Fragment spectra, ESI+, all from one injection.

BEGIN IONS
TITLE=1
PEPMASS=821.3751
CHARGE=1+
177.0545 100 C10H9O3+
235.1439 76 C13H19N2O2+
411.1910 70 C23H27N2O5+
265.1544 67 C14H21N2O3+
147.0439 25 C9H7O2+
261.1229 9 C14H17N2O3+
291.1337 6 C15H19N2O4+
218.1175 4 C13H16NO2+
248.1272 4
72.0815 2
145.0284 2
END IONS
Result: Tentative composition C46H53N4O10+. Eluted at 5.5 min.

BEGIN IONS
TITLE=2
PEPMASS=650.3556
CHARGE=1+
70.0658 100 C4H8N+
440.2182 96 C24H30N3O5+
259.1437 87
537.2698 71 C29H37N4O6+
146.0599 71 C9H8NO+
183.1490 67 C10H19N2O+
211.1441 52 C11H19N2O2+
356.1963 43 C20H26N3O3+
650.3554 43 precursor
86.0969 42 C5H12N+
468.2133 34 C25H30N3O6+
231.1490 31 C14H19N2O+
321.1449 20 C16H21N2O5+
275.1390 19 C15H19N2O3+
243.1125 16 C14H15N2O2+
126.0550 12 C6H8NO2+
295.1652 11 C15H23N2O4+
217.1330 10
127.0391 10 C6H7O3+
120.0809 10 C8H10N+
145.0496 9 C6H9O4+
125.0709 9 C6H9N2O+
299.1380 7
98.0604 7 C5H8NO+
182.0818 6 C9H12NO3+
312.2076 6 C19H26N3O+
85.0290 6 C4H5O2+
282.1119 6
163.0604 5 C6H11O5+
124.0758 5 C7H10NO+
338.1891 5
103.0395 5 C4H7O3+
383.1949 5
136.0759 4
END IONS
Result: Tentative composition C35H48N5O7+. Eluted at 5.2 min.

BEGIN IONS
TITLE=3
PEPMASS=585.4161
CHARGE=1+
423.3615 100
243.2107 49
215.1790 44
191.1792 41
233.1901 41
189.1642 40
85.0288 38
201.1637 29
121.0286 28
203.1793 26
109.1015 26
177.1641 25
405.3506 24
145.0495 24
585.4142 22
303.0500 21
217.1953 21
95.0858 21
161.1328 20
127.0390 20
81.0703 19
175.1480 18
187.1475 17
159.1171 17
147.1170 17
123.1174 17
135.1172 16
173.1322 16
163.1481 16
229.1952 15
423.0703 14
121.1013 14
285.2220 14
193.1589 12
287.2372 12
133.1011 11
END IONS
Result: Small ions: 173.1322 C13H17+, 163.1481 C12H19+, 161.1328 C12H17+, 159.1171 C12H15+, 147.1170 C11H15+, 135.1172 C10H15+, 133.1011 C10H13+, 127.0390 C6H7O3+, 123.1174 C9H15+, 121.1013 C9H13+, 109.1015 C8H13+, 95.0858 C7H11+, 85.0288 C4H5O2+, 81.0703 C6H9+. Eluted at 5.4 min.

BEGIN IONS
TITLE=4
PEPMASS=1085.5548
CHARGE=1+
145.0495 100 C6H9O4+
423.3617 20 C30H47O+
85.0288 14 C4H5O2+
101.0236 10 C4H5O3+
127.0390 8 C6H7O3+
191.1793 6 C14H23+
405.3508 5
215.1791 4 C16H23+
189.1644 4
177.1636 4
141.0182 4
233.1897 3
203.1790 3
163.0602 3
201.1638 3
95.0859 3
109.1014 3
303.0496 2
217.1950 2
207.1751 2
135.1169 2
75.0446 2
175.1484 2
END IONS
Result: [M+H]+ of C54H84O22; a weak lead is CC1=C(O)C(=O)CC(OC2CC(C)(C)CC3C4=CCC5C6(C)CCC(OC7OC(C(=O)O)C(O)C(O)C7OC7OC(CO)C(O)C(O)C7OC7OC(CO)C(O)C(O)C7O)C(C)(CO)C6CCC5(C)C4(C)CCC23C)O1 or something close to it. Eluted at 5.4 min.

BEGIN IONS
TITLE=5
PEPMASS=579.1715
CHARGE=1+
127.0391 100 C6H7O3+
147.0440 78 C9H7O2+
145.0495 25 C6H9O4+
97.0290 17 C5H5O2+
103.0393 16 C4H7O3+
85.0289 13 C4H5O2+
109.0288 10 C6H5O2+
99.0443 4
169.0503 3
453.1388 3
291.0869 3
163.0604 3
285.0768 3
187.0601 2
271.0806 2
END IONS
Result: [M+H]+ of C27H30O14; a weak lead is Cc1occc(=O)c1OC1OC(COC(=O)CC(C)(O)CC(=O)O)C(O)C(OC(=O)C=Cc2ccc(O)cc2)C1O or something close to it. Likely class: Saccharolipids. Eluted at 5.2 min.
Chance of each structure for C27H30O14 [M+H]+: Cc1occc(=O)c1OC1OC(COC(=O)CC(C)(O)CC(=O)O)C(O)C(OC(=O)C=Cc2ccc(O)cc2)C1O: 0.27; Cc1occc(=O)c1OC1OC(COC(=O)CC(C)(O)CC(=O)O)C(OC(=O)C=Cc2ccc(O)cc2)C(O)C1O: 0.14; Cc1occc(=O)c1OC1OC(COC(=O)CC(C)(O)CC(=O)O)C(O)C(O)C1OC(=O)C=Cc1ccc(O)cc1: 0.13; none of these: 0.46

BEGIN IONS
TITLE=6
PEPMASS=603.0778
303.0496 100 C15H11O7+
603.0765 79 precursor
302.0420 44 C15H10O7+•
273.0389 42 C14H9O6+
313.0339 42 C16H9O7+
301.0342 26 C15H9O7+
585.0648 12
153.0182 6 C7H5O4+
285.0393 4
557.0721 4
405.0603 3
547.0891 2
191.1793 2
273.0096 2
423.3618 2
433.0547 2
421.0553 2
END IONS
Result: [M+H]+ of C30H18O14; a weak lead is O=C1c2c(O)cc(O)cc2OC2(c3ccc(O)c(O)c3)Oc3ccc(-c4oc5cc(O)cc(O)c5c(=O)c4O)cc3OC12O or something close to it. Likely class: Flavonoids. Eluted at 5.3 min.
Chance of each structure for C30H18O14 [M+H]+: O=C1c2c(O)cc(O)cc2OC2(c3ccc(O)c(O)c3)Oc3ccc(-c4oc5cc(O)cc(O)c5c(=O)c4O)cc3OC12O: 0.27; O=C1c2c(O)cc(O)cc2OC2(c3ccc(O)c(O)c3)Oc3cc(-c4oc5cc(O)cc(O)c5c(=O)c4O)ccc3OC12O: 0.22; none of these: 0.51

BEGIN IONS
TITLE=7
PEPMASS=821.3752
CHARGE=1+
177.0547 100 C10H9O3+
411.1910 84 C23H27N2O5+
235.1440 81 C13H19N2O2+
265.1543 71 C14H21N2O3+
147.0441 22 C9H7O2+
747.5936 9
603.9994 9
810.8401 7
761.1252 7
155.2024 7
561.4245 7
259.9504 7
64.0240 5
END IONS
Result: Tentative composition C46H53N4O10+. Eluted at 5.5 min.

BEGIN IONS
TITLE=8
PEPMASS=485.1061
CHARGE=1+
485.1055 100 precursor
339.0474 25 C16H12NaO7+
323.0521 12 C16H12NaO6+
169.0466 11 C6H10NaO4+
336.2352 2
338.0419 2
82.9228 1
127.9834 1
281.1854 1
70.0657 1
119.1348 1
END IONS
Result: Likely formula C22H22O11 ([M+Na]+, ion C22H22NaO11+). This scan alone may not settle the call. Eluted at 5.4 min.
Chance of each structure for C22H22O11 [M+Na]+: Tectoridin, COc1c(OC2OC(CO)C(O)C(O)C2O)cc2occ(-c3ccc(O)cc3)c(=O)c2c1O: 0.19; Homoplantaginin, COc1c(OC2OC(CO)C(O)C(O)C2O)cc2oc(-c3ccc(O)cc3)cc(=O)c2c1O: 0.08; COc1cc(OC2OC(CO)C(O)C(O)C2O)c2c(=O)c(O)c(-c3ccc(O)cc3)oc2c1: 0.03; none of these: 0.70

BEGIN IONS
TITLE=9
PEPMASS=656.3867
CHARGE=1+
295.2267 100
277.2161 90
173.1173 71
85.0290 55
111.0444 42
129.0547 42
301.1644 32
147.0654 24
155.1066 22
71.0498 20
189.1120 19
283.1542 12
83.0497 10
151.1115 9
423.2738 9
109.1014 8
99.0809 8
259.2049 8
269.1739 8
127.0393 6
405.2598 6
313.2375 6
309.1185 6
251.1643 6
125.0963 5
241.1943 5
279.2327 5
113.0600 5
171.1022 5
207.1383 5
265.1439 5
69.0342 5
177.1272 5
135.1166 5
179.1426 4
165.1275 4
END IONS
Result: Small ions: 171.1022 C9H15O3+, 129.0547 C6H9O3+, 127.0393 C6H7O3+, 125.0963 C8H13O+, 113.0600 C6H9O2+, 111.0444 C6H7O2+, 109.1014 C8H13+, 99.0809 C6H11O+, 85.0290 C4H5O2+, 83.0497 C5H7O+, 71.0498 C4H7O+, 69.0342 C4H5O+. Eluted at 5.4 min.

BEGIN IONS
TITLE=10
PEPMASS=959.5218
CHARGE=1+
439.3568 100 C30H47O2+
85.0289 43 C4H5O2+
421.3459 42 C30H45O+
457.3674 37 C30H49O3+
141.0181 32 C6H5O4+
109.1014 24 C8H13+
129.0548 22 C6H9O3+
203.1790 19 C15H23+
215.1793 16 C16H23+
233.1896 14 C16H25O+
95.0859 14 C7H11+
219.1745 13 C15H23O+
217.1945 13
189.1638 13 C14H21+
175.1482 12 C13H19+
147.0649 12 C6H11O4+
149.1324 12 C11H17+
177.1639 11 C13H21+
205.1586 11 C14H21O+
161.1324 11 C12H17+
201.1635 11 C15H21+
71.0498 10 C4H7O+
159.0290 10 C6H7O5+
221.1539 10 C14H21O2+
409.3446 10
163.1479 10 C12H19+
427.3574 9 C29H47O2+
163.0600 9 C6H11O5+
381.3149 9 C27H41O+
191.1795 9 C14H23+
207.1736 9
111.0443 8 C6H7O2+
145.0494 8 C6H9O4+
173.1322 8 C13H17+
121.1011 7 C9H13+
159.1169 7 C12H15+
END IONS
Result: [M+H]+ of C48H78O19; a weak lead is soyasaponin A3, CC1OC(OC2C(OC3C(OC4CCC5(C)C(CCC6(C)C5CC=C5C7CC(C)(C)C(O)C(O)C7(C)CCC56C)C4(C)CO)OC(C(=O)O)C(O)C3O)OC(CO)C(O)C2O)C(O)C(O)C1O or something close to it. Eluted at 5.6 min.
Chance of each structure for C48H78O19 [M+H]+: CC1OC(OC2C(OC3C(OC4CCC5(C)C(CCC6(C)C5CC=C5C7CC(C)(CO)CC(O)C7(C)CCC56C)C4(C)CO)OC(C(=O)O)C(O)C3O)OC(CO)C(O)C2O)C(O)C(O)C1O: 0.20; soyasaponin A3, CC1OC(OC2C(OC3C(OC4CCC5(C)C(CCC6(C)C5CC=C5C7CC(C)(C)C(O)C(O)C7(C)CCC56C)C4(C)CO)OC(C(=O)O)C(O)C3O)OC(CO)C(O)C2O)C(O)C(O)C1O: 0.10; none of these: 0.70

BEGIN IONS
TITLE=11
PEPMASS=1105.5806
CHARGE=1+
423.3608 100
141.0181 41 C6H5O4+
85.0289 39 C4H5O2+
145.0498 39 C6H9O4+
441.3736 38 C30H49O2+
163.0596 35 C6H11O5+
203.1789 24 C15H23+
127.0390 22 C6H7O3+
405.3504 21
217.1950 18 C16H25+
97.0287 15 C5H5O2+
129.0543 14 C6H9O3+
599.3937 12
111.0443 11 C6H7O2+
159.0283 11 C6H7O5+
109.1013 11 C8H13+
177.1641 11 C13H21+
189.1638 10 C14H21+
191.1789 10 C14H23+
581.3845 10
365.3202 9 C27H41+
135.1176 8 C10H15+
173.1329 8 C13H17+
309.1175 7 C12H21O9+
149.1319 7 C11H17+
215.1795 7 C16H23+
91.0395 6 C3H7O3+
229.1956 6 C17H25+
219.1750 6 C15H23O+
233.1894 6
147.0647 6 C6H11O4+
133.1011 6 C10H13+
768.9074 6
163.1477 6 C12H19+
221.1902 5 C15H25O+
297.2558 5
END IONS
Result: Ion formula C54H89O23+; adduct and structure open. Likely class: Prenol lipids. Eluted at 5.4 min.

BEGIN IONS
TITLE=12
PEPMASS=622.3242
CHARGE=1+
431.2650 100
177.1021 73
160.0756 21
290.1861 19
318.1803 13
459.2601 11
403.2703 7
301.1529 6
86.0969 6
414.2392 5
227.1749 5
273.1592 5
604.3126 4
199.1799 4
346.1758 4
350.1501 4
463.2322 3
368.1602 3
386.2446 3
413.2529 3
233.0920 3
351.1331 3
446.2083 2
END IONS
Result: Small ions: 86.0969 C5H12N+. Eluted at 5.5 min.

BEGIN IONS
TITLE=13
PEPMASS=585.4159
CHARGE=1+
191.1794 100 C14H23+
215.1798 50 C16H23+
189.1640 23 C14H21+
109.1012 21 C8H13+
423.3605 21
405.3510 20 C30H45+
121.0287 19 C7H5O2+
161.1319 18 C12H17+
233.1893 17
217.1956 17 C16H25+
121.1015 17 C9H13+
107.0860 16 C8H11+
119.0855 16 C9H11+
159.1163 15 C12H15+
303.0510 15
135.1168 15 C10H15+
175.1478 13 C13H19+
201.1641 13 C15H21+
85.0289 12 C4H5O2+
95.0856 11 C7H11+
127.0390 11 C6H7O3+
123.1172 9 C9H15+
145.1010 9 C11H13+
97.0285 8 C5H5O2+
463.3394 8
261.7430 8
145.0498 8 C6H9O4+
69.0340 7 C4H5O+
70.0660 7
222.2777 7
81.0709 7 C6H9+
117.0557 6 C5H9O3+
END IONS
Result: Tentative composition C36H57O6+. This scan alone may not settle the call. Eluted at 5.3 min.
Chance of each structure for C36H56O6 [M+H]+: CC(=O)OC1C(OC(C)=O)C2(C)CCC3(C)C(=CCC4C5(C)CCC(OC(C)=O)C(C)(C)C5CCC43C)C2CC1(C)C: 0.09; C=C(C)C1CCC2(C(=O)O)CCC3(C)C(CCC4C5(C)CCC(OC(=O)CC(C)(C)OC=O)C(C)(C)C5CCC43C)C12: 0.05; CC1=C(O)C(=O)CC(OC2CC(C)(C)CC3C4=CCC5C6(C)CCC(O)C(C)(CO)C6CCC5(C)C4(C)CCC23C)O1: 0.05; CC(=O)OCC1(C)CCC2(COC(C)=O)CCC3(C)C(=CCC4C5(C)CCC(OC(C)=O)C(C)(C)C5CCC43C)C2C1: 0.04; C=C(C)C1CCC2(C(=O)OCOC(C)=O)CCC3(C)C(CCC4C5(C)CCC(OC(=O)CC)C(C)(C)C5CCC43C)C12: 0.04; none of these: 0.73

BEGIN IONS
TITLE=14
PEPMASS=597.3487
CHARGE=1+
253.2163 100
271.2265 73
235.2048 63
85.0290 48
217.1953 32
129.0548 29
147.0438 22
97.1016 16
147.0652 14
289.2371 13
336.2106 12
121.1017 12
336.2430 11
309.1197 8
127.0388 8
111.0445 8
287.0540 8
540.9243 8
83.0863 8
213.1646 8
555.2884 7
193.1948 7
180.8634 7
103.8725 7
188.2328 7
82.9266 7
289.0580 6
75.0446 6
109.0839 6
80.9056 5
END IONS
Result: Formula candidates: C29H49N4O9+ (89% of fragment height). Small ions: 129.0548 C6H9O3+, 121.1017 C9H13+, 111.0445 C6H7O2+, 97.1016 C7H13+, 85.0290 C4H5O2+, 83.0863 C6H11+, 75.0446 C3H7O2+. Eluted at 5.4 min.

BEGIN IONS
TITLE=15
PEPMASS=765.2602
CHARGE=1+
457.1493 100 C24H25O9+
603.0749 30
313.0343 28 C16H9O7+
303.0508 26 C15H11O7+
273.0391 25 C14H9O6+
85.0290 13 C4H5O2+
439.1393 12 C24H23O8+
315.0501 12 C16H11O7+
153.0179 9 C7H5O4+
301.0331 7
71.0498 7 C4H7O+
747.5416 6
585.0658 6
747.6675 5
666.0392 3
129.0550 3
124.0182 3
76.0421 2
END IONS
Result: Likely formula C36H44O18 ([M+H]+, ion C36H45O18+). Eluted at 5.5 min.

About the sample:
Organism or sample type: Styphnolobium japonicum
Acquired on: Orbitrap Fusion
Setting: botanical garden, adult live plants
Dataset: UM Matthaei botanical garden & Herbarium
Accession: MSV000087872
